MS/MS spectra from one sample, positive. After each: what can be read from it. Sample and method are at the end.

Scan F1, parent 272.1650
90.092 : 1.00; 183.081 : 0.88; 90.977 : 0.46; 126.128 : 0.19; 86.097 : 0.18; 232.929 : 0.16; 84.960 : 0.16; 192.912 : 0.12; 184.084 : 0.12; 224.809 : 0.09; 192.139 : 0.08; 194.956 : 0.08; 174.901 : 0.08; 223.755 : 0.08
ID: Likely formula C17H21NO2 ([M+H]+, ion C17H22NO2+). Confidence 0.84. It comes off at 3.0 min.
Chance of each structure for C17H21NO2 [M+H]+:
  CN(C)CCOC(c1ccccc1)c1ccccc1O (in silico): 0.08
  CN(C)CCOC(c1ccccc1)c1cccc(O)c1 (in silico): 0.05
  none of these: 0.87
Peak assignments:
  86.097 C5H12N+
  90.092 C4H12NO+
  126.128 C8H16N+
  183.081 C13H11O+ (C4H11NO lost)
  192.139 C12H18NO+ (C5H4O lost)

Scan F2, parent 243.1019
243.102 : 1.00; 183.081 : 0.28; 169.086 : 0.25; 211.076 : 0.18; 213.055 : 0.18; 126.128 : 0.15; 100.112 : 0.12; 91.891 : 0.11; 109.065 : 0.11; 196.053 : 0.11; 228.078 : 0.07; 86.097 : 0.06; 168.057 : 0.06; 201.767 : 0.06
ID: Precursor loses CH4O to 211.076, C2H4O2 to 183.081. Fragments with one fitting formula: 126.128 C8H16N+, 109.065 C7H9O+, 100.112 C6H14N+, 86.097 C5H12N+. Possible markers: 86.097 (leucine or isoleucine immonium). It comes off at 3.3 min.

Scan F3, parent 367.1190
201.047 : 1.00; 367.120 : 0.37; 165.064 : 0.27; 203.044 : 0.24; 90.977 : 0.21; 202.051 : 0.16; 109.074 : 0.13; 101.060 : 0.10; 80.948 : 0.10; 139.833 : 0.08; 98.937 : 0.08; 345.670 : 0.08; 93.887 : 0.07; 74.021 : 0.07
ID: Likely De(carboxymethoxy) cetirizine acetic acid, O=C(O)CN1CCN(C(c2ccccc2)c2ccc(Cl)cc2)CC1 (C19H21ClN2O2, [M+Na]+). Class: Benzene and substituted derivatives. This ion alone may not settle the call. Confidence 0.73. It comes off at 3.8 min.
Peak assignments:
  101.060 C5H9O2+
  109.074 C4H10N2Na+
  165.064 C6H10N2NaO2+
  201.047 C13H10Cl+
  367.120 C19H21ClN2NaO2+ precursor

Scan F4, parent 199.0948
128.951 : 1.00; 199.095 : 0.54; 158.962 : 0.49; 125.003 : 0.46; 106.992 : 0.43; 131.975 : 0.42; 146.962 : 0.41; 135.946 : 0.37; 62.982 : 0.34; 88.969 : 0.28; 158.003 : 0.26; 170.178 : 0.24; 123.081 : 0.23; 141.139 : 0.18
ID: Tentative composition C8H16NaO4+. This ion alone may not settle the call. Some main peaks are unassigned, so the spectrum may be mixed. It comes off at 3.0 min.

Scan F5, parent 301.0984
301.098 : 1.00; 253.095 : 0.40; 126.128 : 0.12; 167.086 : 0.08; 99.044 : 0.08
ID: Tentative composition C14H18N2NaO2S+. Confidence 0.62. It comes off at 3.4 min.
Peak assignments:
  99.044 C5H7O2+
  126.128 C8H16N+
  253.095 C13H14N2NaO2+ (CH4S lost)
  301.098 C14H18N2NaO2S+ precursor

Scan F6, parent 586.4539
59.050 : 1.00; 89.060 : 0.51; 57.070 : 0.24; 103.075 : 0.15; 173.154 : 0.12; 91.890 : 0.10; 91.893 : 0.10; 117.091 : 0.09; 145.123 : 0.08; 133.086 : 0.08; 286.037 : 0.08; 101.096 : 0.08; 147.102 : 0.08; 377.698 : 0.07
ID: Tentative composition C29H64NO10+. Confidence 0.51. It comes off at 5.3 min.
Peak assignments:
  57.070 C4H9+
  59.050 C3H7O+
  89.060 C4H9O2+
  101.096 C6H13O+
  103.075 C5H11O2+
  117.091 C6H13O2+
  133.086 C6H13O3+
  145.123 C8H17O2+
  147.102 C7H15O3+
  173.154 C10H21O2+

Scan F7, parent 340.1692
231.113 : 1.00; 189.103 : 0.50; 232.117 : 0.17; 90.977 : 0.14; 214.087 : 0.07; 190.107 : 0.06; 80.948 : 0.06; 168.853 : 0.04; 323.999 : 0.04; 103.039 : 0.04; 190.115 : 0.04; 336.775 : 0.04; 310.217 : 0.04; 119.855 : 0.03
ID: Tentative formulas, best first: C16H26N3O3S+ (score 0.25, explains 45%). It comes off at 2.6 min.

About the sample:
Species: Homo sapiens
Instrument: Q Exactive
This injection: material: serum
Title: U19 T1000 Serum Untargeted Metabolomics
